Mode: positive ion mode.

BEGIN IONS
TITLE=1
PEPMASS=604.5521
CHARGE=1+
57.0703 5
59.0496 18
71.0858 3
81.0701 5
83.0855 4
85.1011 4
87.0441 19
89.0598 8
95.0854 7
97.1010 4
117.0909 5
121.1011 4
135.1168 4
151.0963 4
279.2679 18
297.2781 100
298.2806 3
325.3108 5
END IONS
Small ions: 95.0854 C7H11+, 89.0598 C4H9O2+, 87.0441 C4H7O2+, 81.0701 C6H9+, 59.0496 C3H7O+, 57.0703 C4H9+. Candidate ion formulas, none certain: C35H74NO6+ 0.24. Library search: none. Retention time: 7.3 min.

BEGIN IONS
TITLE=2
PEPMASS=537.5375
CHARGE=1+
111.0439 3
133.1012 3
161.0961 2
252.2674 2
262.2521 9 C18H32N+
263.2556 2
264.2680 14 C18H34N+
265.2712 6
281.2946 35 C18H37N2+
282.2783 100 C18H36NO+
283.2819 7
299.3047 25 C18H39N2O+
537.5308 6 C34H69N2O2+ (precursor)
END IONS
Ion formula probably C34H69N2O2+. Estimated probability 0.63. Retention time: 7.3 min.
Candidates for C34H68N2O2 [M+H]+, with the chance of each: N-[2-(hexadecanoylamino)ethyl]hexadecanamide, CCCCCCCCCCCCCCCC(=O)NCCNC(=O)CCCCCCCCCCCCCCC: 26%; N-(2-aminoethyl)-N-hexadecanoylhexadecanamide, CCCCCCCCCCCCCCCC(=O)N(CCN)C(=O)CCCCCCCCCCCCCCC: 4%; not listed: 70%

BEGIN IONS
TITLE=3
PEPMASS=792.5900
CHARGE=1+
57.0339 27 C3H5O+
57.0704 5 C4H9+
59.0496 100 C3H7O+
70.0654 4
81.0700 14 C6H9+
83.0857 5 C6H11+
87.0442 16 C4H7O2+
89.0597 6
95.0857 6 C7H11+
99.0802 5 C6H11O+
115.0753 11 C6H11O2+
117.0910 20 C6H13O2+
121.1010 6
131.0853 5 C10H11+
133.0859 5
133.1010 5
184.0732 5 C5H15NO4P+
792.5925 22 C46H83NO7P+ (precursor)
END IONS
Ion formula probably C46H83NO7P+. A better scan would help confirm this. Estimated probability 0.78. Retention time: 7.3 min.

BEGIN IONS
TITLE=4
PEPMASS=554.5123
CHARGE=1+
56.0500 4
57.0339 5 C3H5O+
57.0703 8 C4H9+
69.0703 4 C5H9+
71.0858 9 C5H11+
73.0287 15 C3H5O2+
81.0701 5 C6H9+
82.0651 5 C5H8N+
85.1012 7 C6H13+
89.0597 14
95.0856 6 C7H11+
133.0860 8
252.2684 22 C17H34N+
264.2681 100 C18H34N+
265.2709 4
282.2787 7 C18H36NO+
506.4916 4 C33H64NO2+
518.4906 7 C34H64NO2+
END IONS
Ion C34H68NO4+, likely [M+H]+ of C34H67NO4; structure open. Likely class: Sphingolipids. Estimated probability 0.99. Retention time: 7.3 min.

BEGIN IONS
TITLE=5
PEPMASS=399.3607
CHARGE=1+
57.0704 9 C4H9+
69.0702 8 C5H9+
71.0859 10 C5H11+
73.0286 38
81.0702 21 C6H9+
89.0598 10
95.0857 31 C7H11+
97.0649 42 C6H9O+
109.0648 44 C7H9O+
109.1013 23 C8H13+
111.1171 9 C8H15+
121.1008 11
133.0864 10
135.1170 9 C10H15+
149.1326 10 C11H17+
163.1482 10 C12H19+
177.1278 9 C12H17O+
399.3609 100 C28H47O+ (precursor)
END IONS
Ion C28H47O+, likely [M+H]+ of C28H46O; structure open. Likely class: Steroids and steroid derivatives. Estimated probability 0.88. Retention time: 7.3 min.

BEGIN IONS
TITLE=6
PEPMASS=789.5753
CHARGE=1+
57.0340 23 C3H5O+
59.0496 100 C3H7O+
60.0530 3
71.0858 3
81.0700 3
87.0442 48 C4H7O2+
89.0598 8
97.0647 3
99.0804 6 C6H11O+
115.0753 11 C6H11O2+
117.0910 23 C6H13O2+
133.0857 4
157.1221 4
175.1332 9 C9H19O3+
233.1750 4 C12H25O4+
447.3473 5 C28H47O4+
789.5724 4 C45H83NaO7P+ (precursor)
END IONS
Ion formula probably C45H83NaO7P+. Another ion of the same compound would help confirm this. Estimated probability 0.55. Retention time: 7.3 min.

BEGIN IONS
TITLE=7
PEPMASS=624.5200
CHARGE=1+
59.0497 21 C3H7O+
81.0700 26 C6H9+
87.0444 23 C4H7O2+
95.0855 20 C7H11+
99.0439 20 C5H7O2+
125.0961 17
133.1013 18
149.0959 25 C10H13O+
151.1121 24 C10H15O+
153.0909 18 C9H13O2+
165.0912 22 C10H13O2+
167.1064 31 C10H15O2+
183.1015 100 C10H15O3+
195.1013 50 C11H15O3+
213.1124 18 C11H17O4+
277.1788 33 C17H25O3+
295.1896 34 C17H27O4+
411.3628 25
END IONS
Ion formula probably C37H70NO6+. Estimated probability 0.52. Retention time: 7.2 min.

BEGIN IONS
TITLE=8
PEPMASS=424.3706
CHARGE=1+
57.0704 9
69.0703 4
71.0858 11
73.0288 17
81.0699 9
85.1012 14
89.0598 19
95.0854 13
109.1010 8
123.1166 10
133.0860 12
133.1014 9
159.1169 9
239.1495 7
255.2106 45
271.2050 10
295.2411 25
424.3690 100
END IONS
Small ions: 159.1169 C12H15+, 123.1166 C9H15+, 109.1010 C8H13+, 95.0854 C7H11+, 89.0598 C4H9O2+, 85.1012 C6H13+, 81.0699 C6H9+, 73.0288 C3H5O2+, 71.0858 C5H11+, 69.0703 C5H9+, 57.0704 C4H9+. Formula: undetermined. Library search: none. Retention time: 7.3 min.

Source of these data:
Organism or sample type: Homo sapiens
Instrument: Q Exactive
Preparation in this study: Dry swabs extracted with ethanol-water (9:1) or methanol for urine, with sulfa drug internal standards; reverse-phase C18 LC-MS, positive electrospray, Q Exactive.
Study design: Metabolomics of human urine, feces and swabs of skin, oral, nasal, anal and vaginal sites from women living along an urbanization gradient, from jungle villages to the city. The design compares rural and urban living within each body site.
This injection: extract: ethanol-water (9:1); clinical group: healthy; material: anal region; method: C18 positive ESI, Q Exactive
Title: Amerindians UrbanizationGradient
